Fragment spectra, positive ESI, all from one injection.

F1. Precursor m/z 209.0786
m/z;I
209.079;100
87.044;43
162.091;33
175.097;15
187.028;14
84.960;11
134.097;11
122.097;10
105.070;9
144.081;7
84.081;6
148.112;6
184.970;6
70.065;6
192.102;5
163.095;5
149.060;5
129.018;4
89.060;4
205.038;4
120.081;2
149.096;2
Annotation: Small ions: 144.081 C10H10N+, 89.060 C4H9O2+, 87.044 C4H7O2+, 70.065 C4H8N+. Formula: undetermined. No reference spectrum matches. Eluted at 49 s.

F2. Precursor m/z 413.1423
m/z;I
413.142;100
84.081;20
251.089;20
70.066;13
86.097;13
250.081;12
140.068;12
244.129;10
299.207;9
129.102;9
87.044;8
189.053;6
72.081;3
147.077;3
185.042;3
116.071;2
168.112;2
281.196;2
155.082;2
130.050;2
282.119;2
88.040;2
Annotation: Tentatively Asn-Glu-Ile, CCC(C)C(NC(=O)C(CCC(=O)O)NC(=O)C(N)CC(N)=O)C(=O)O or a related isomer (C15H26N4O7, [M+K]+). Another ion of the same compound would help confirm this. Confidence 0.50. Eluted at 50 s.
Fragment ions: 70.066 C4H8N+ | 72.081 C4H10N+ | 84.081 C5H10N+ | 86.097 C5H12N+ | 87.044 C4H7O2+ | 88.040 C3H6NO2+ | 116.071 C5H10NO2+ | 129.102 C6H13N2O+ | 130.050 C5H8NO3+ | 140.068 C5H8N4O+• | 147.077 C5H11N2O3+ | 155.082 C7H11N2O2+ | 168.112 C8H14N3O+ | 185.042 C6H7N3O4+• | 244.129 C10H18N3O4+ | 250.081 C6H17KN3O5+ | 251.089 C9H16KN4O2+ | 413.142 C15H26KN4O7+ (precursor)

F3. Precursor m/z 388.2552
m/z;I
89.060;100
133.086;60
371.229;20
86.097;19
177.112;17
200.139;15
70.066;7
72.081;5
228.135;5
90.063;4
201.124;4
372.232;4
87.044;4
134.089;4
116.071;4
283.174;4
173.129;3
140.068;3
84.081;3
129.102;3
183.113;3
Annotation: [M+NH4]+ of C16H34O9, probably Octaethylene glycol, OCCOCCOCCOCCOCCOCCOCCOCCO. Likely class: Organooxygen compounds. Confidence 0.87. Eluted at 51 s.
Fragment ions: 89.060 C4H9O2+ | 133.086 C6H13O3+ | 177.112 C8H17O4+ | 371.229 C16H35O9+ loss of NH3
Structure candidates for C16H34O9 [M+NH4]+, most likely first: Octaethylene glycol, OCCOCCOCCOCCOCCOCCOCCOCCO: 87% | something else: 13%

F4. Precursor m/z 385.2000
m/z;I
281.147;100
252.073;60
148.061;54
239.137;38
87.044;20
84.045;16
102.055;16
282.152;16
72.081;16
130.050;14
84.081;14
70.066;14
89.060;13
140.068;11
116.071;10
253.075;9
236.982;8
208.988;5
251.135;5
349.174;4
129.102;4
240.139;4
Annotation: Small ions: 130.050 C5H8NO3+, 116.071 C5H10NO2+, 102.055 C4H8NO2+, 89.060 C4H9O2+, 87.044 C4H7O2+, 84.081 C5H10N+, 84.045 C4H6NO+, 72.081 C4H10N+, 70.066 C4H8N+. Possible markers: 84.045 (glutamate or glutamine fragment). Formula: undetermined. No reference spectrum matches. Eluted at 51 s.

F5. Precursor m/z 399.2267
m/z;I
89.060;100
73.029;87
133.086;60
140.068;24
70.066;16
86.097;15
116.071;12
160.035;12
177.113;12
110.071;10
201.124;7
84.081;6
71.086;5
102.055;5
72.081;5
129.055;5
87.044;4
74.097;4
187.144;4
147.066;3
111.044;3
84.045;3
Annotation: Small ions: 116.071 C5H10NO2+, 89.060 C4H9O2+, 86.097 C5H12N+, 84.081 C5H10N+, 73.029 C3H5O2+, 70.066 C4H8N+. Possible markers: 89.060 (polyethylene glycol unit), 86.097 (leucine or isoleucine immonium), 70.066 (proline immonium). Formula: undetermined. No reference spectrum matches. Eluted at 52 s.

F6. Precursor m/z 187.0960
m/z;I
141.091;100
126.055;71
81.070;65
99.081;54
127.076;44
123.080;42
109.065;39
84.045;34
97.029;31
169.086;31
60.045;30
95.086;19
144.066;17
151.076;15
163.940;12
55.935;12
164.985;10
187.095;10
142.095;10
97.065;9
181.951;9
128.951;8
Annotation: Likely formula C9H14O4 ([M+H]+, ion C9H15O4+). A better scan would help confirm this. Confidence 0.74. Eluted at 53 s.
Fragment ions: 81.070 C6H9+ | 95.086 C7H11+ loss of C2H4O4 | 97.029 C5H5O2+ loss of C4H10O2 | 97.065 C6H9O+ loss of C3H6O3 | 99.081 C6H11O+ loss of C3H4O3 | 109.065 C7H9O+ loss of C2H6O3 | 123.080 C8H11O+ loss of CH2O2 + H2O | 127.076 C7H11O2+ loss of C2H4O2 | 141.091 C8H13O2+ loss of CH2O2 | 151.076 C9H11O2+ loss of 2 H2O | 169.086 C9H13O3+ loss of H2O | 187.095 C9H15O4+ (precursor)

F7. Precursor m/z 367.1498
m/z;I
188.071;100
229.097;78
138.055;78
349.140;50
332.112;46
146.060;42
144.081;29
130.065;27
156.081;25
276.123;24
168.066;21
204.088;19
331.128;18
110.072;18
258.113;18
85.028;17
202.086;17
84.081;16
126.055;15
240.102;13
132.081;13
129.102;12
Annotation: Likely 1-beta-D-Glucopyranosyl-L-tryptophan, NC(Cc1cn(C2OC(CO)C(O)C(O)C2O)c2ccccc12)C(=O)O or a close isomer (C17H22N2O7, [M+H]+). Confidence 0.82. Eluted at 53 s.
Fragment ions: 84.081 C5H10N+ | 85.028 C4H5O2+ | 126.055 C6H8NO2+ | 129.102 C6H13N2O+ | 130.065 C9H8N+ | 132.081 C9H10N+ | 138.055 C7H8NO2+ | 144.081 C10H10N+ | 146.060 C9H8NO+ | 156.081 C11H10N+ | 168.066 C8H10NO3+ | 188.071 C11H10NO2+ | 202.086 C12H12NO2+ | 204.088 C8H14NO5+ | 229.097 C13H13N2O2+ | 240.102 C15H14NO2+ | 258.113 C15H16NO3+ | 276.123 C15H18NO4+ loss of C2H5NO3 | 331.128 C17H19N2O5+ loss of 2 H2O | 332.112 C17H18NO6+ loss of H2O + NH3 | 349.140 C17H21N2O6+ loss of H2O
Structure candidates for C17H22N2O7 [M+H]+, most likely first: Tryptophan 2-C-mannoside, NC(Cc1c(C2OC(CO)C(O)C(O)C2O)[nH]c2ccccc12)C(=O)O: 30% | 1-beta-D-Glucopyranosyl-L-tryptophan, NC(Cc1cn(C2OC(CO)C(O)C(O)C2O)c2ccccc12)C(=O)O: 22% | O=C(O)C1Cc2c([nH]c3ccccc23)C(C(O)C(O)C(O)C(O)CO)N1: 3% | something else: 45%

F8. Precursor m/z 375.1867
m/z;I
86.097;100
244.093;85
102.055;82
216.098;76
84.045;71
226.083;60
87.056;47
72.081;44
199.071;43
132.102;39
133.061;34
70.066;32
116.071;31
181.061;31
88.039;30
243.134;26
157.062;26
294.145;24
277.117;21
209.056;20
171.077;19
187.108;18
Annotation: Tentatively Asn-Glu-Ile, CCC(C)C(NC(=O)C(CCC(=O)O)NC(=O)C(N)CC(N)=O)C(=O)O or a related isomer (C15H26N4O7, [M+H]+). Likely class: Polypeptides. Confidence 0.52. Eluted at 54 s.
Fragment ions: 70.066 C4H8N+ | 72.081 C4H10N+ | 84.045 C4H6NO+ | 86.097 C5H12N+ | 87.056 C3H7N2O+ | 88.039 C3H6NO2+ | 102.055 C4H8NO2+ | 116.071 C5H10NO2+ | 132.102 C6H14NO2+ | 133.061 C4H9N2O3+ | 157.062 C6H9N2O3+ | 171.077 C7H11N2O3+ | 181.061 C8H9N2O3+ | 187.108 C8H15N2O3+ | 199.071 C8H11N2O4+ | 216.098 C8H14N3O4+ | 226.083 C9H12N3O4+ | 243.134 C11H19N2O4+ | 244.093 C9H14N3O5+ | 277.117 C14H17N2O4+ loss of CH10N2O3 | 294.145 C14H20N3O4+ loss of CH7NO3
Structure candidates for C15H26N4O7 [M+H]+, most likely first: Asn-Glu-Ile, CCC(C)C(NC(=O)C(CCC(=O)O)NC(=O)C(N)CC(N)=O)C(=O)O: 34% | Asn-Glu-Leu, CC(C)CC(NC(=O)C(CCC(=O)O)NC(=O)C(N)CC(N)=O)C(=O)O: 3% | something else: 63%

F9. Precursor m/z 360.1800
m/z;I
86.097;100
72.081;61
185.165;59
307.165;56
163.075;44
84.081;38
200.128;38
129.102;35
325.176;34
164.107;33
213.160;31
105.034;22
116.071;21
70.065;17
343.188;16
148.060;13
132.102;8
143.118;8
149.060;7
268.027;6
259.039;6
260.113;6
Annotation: Best ion formula, uncertain: C20H26NO5+. A better scan would help confirm this. Confidence 0.86. Eluted at 55 s.
Fragment ions: 70.065 C4H8N+ | 72.081 C4H10N+ | 84.081 C5H10N+ | 86.097 C5H12N+ | 105.034 C7H5O+ | 116.071 C5H10NO2+ | 132.102 C6H14NO2+ | 148.060 C5H10NO4+ | 149.060 C9H9O2+ | 163.075 C10H11O2+ | 164.107 C10H14NO+ | 200.128 C10H18NO3+

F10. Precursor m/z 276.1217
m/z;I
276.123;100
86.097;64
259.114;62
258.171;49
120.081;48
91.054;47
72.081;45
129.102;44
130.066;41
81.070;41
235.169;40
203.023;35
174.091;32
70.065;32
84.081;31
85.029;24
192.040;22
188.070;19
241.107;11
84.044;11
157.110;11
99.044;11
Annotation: Best ion formula, uncertain: C13H19NNaO4+. A better scan would help confirm this. Confidence 0.74. Eluted at 57 s.
Fragment ions: 70.065 C4H8N+ | 72.081 C4H10N+ | 81.070 C6H9+ | 84.044 C4H6NO+ | 84.081 C5H10N+ | 85.029 C4H5O2+ | 86.097 C5H12N+ | 91.054 C7H7+ | 99.044 C5H7O2+ | 120.081 C8H10N+ | 130.066 C9H8N+ | 174.091 C11H12NO+ | 188.070 C11H10NO2+ loss of C2H9NaO2 | 192.040 C8H9NaO4+• | 276.123 C13H19NNaO4+ (precursor)

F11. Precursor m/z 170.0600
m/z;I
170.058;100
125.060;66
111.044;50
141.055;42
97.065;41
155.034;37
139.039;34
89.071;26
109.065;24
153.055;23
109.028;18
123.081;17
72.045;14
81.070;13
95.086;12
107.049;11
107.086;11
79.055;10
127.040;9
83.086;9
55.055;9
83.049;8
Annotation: Small ions: 107.086 C8H11+, 95.086 C7H11+, 89.071 C3H9N2O+, 55.055 C4H7+. Formula: undetermined. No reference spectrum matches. Eluted at 59 s.

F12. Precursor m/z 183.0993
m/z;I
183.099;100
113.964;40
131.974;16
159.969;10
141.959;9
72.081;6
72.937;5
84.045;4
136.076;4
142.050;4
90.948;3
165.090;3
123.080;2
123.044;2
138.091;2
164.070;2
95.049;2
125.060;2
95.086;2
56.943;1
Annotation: The ion is C6H11N6O+. A better scan would help confirm this. Eluted at 60 s.

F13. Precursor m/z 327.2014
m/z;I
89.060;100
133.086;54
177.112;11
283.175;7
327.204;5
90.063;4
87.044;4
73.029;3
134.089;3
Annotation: [M+H]+ of C14H30O8; best candidate, uncertain: heptaethylene glycol, OCCOCCOCCOCCOCCOCCOCCO. Confidence 0.58. Eluted at 60 s.
Fragment ions: 89.060 C4H9O2+ | 133.086 C6H13O3+ | 177.112 C8H17O4+ | 283.175 C12H27O7+ loss of C2H4O | 327.204 C14H31O8+ (precursor)
Structure candidates for C14H30O8 [M+H]+, most likely first: heptaethylene glycol, OCCOCCOCCOCCOCCOCCOCCO: 58% | something else: 42%

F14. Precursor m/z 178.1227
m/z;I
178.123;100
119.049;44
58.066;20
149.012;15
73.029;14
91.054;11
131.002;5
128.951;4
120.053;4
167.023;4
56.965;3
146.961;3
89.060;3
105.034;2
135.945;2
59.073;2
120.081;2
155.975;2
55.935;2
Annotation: Likely formula C11H16NO ([M]+, ion C11H16NO+). Confidence 0.82. Eluted at 60 s.
Fragment ions: 58.066 C3H8N+ | 91.054 C7H7+ loss of C4H9NO | 105.034 C7H5O+ loss of C4H11N | 119.049 C8H7O+ loss of C3H9N | 120.081 C8H10N+ loss of C3H6O | 178.123 C11H16NO+ (precursor)
Structure candidates for C11H16NO [M]+, most likely first: trimethyl(phenacyl)azanium, C[N+](C)(C)CC(=O)c1ccccc1: 51% | something else: 49%

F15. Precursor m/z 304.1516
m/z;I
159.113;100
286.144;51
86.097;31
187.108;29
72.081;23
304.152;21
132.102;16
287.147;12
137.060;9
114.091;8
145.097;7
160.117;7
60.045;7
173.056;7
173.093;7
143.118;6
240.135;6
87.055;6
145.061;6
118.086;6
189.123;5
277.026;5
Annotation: Best ion formula, uncertain: C17H22NO4+. Eluted at 60 s.

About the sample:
Species: Homo sapiens
MS platform: Q Exactive
Run details: extract: ethanol-water (9:1); material: feces; time: day 8; method: C18 reverse phase, positive ESI, Q Exactive
